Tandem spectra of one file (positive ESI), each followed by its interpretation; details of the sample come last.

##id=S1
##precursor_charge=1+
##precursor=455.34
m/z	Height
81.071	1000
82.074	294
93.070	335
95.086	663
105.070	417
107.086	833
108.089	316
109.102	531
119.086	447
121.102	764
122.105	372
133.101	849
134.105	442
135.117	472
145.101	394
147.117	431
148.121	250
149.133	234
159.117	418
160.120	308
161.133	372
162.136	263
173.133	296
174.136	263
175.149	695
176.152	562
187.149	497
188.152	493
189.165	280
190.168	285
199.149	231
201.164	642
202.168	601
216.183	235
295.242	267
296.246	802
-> By mass alone: 173.133 C13H17+, 161.133 C12H17+, 159.117 C12H15+, 149.133 C11H17+, 147.117 C11H15+, 145.101 C11H13+, 119.086 C9H11+, 109.102 C8H13+, 107.086 C8H11+, 105.070 C8H9+, 95.086 C7H11+, 93.070 C7H9+, 81.071 C6H9+. RT 7.1 min.

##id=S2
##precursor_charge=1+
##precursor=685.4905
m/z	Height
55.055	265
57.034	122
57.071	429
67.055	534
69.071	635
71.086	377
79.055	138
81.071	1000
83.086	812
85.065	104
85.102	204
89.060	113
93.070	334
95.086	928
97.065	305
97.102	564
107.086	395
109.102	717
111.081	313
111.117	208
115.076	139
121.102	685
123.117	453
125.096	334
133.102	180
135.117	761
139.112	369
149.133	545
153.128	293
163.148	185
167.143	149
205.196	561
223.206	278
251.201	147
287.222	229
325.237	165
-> By mass alone: 167.143 C11H19O+, 163.148 C12H19+, 153.128 C10H17O+, 149.133 C11H17+, 139.112 C9H15O+, 125.096 C8H13O+, 115.076 C6H11O2+, 111.117 C8H15+, 111.081 C7H11O+, 109.102 C8H13+, 107.086 C8H11+, 97.102 C7H13+, 97.065 C6H9O+, 95.086 C7H11+, 93.070 C7H9+, 89.060 C4H9O2+, 85.102 C6H13+, 85.065 C5H9O+, 83.086 C6H11+, 81.071 C6H9+, 79.055 C6H7+, 71.086 C5H11+, 69.071 C5H9+, 67.055 C5H7+, 57.034 C3H5O+, 55.055 C4H7+. RT 7.1 min.

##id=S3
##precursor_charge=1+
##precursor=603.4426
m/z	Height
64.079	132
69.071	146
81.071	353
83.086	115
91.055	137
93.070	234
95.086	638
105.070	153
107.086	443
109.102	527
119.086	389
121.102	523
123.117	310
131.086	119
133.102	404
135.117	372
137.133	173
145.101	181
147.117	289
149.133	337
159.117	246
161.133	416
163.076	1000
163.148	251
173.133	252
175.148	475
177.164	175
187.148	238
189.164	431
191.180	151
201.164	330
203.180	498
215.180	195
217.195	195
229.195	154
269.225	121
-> By mass alone: 173.133 C13H17+, 163.148 C12H19+, 161.133 C12H17+, 159.117 C12H15+, 149.133 C11H17+, 147.117 C11H15+, 145.101 C11H13+, 137.133 C10H17+, 131.086 C10H11+, 119.086 C9H11+, 109.102 C8H13+, 107.086 C8H11+, 105.070 C8H9+, 95.086 C7H11+, 93.070 C7H9+, 91.055 C7H7+, 83.086 C6H11+, 81.071 C6H9+, 69.071 C5H9+. RT 7.1 min.

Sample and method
Organism: Euphorbiaceae
Mass spectrometer: Q-Exactive Plus
Preparation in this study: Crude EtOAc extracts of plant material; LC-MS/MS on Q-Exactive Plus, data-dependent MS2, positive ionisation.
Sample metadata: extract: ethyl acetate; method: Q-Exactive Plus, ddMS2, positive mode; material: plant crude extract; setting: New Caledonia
Data set: New Caledonian Euphorbiaceae part2
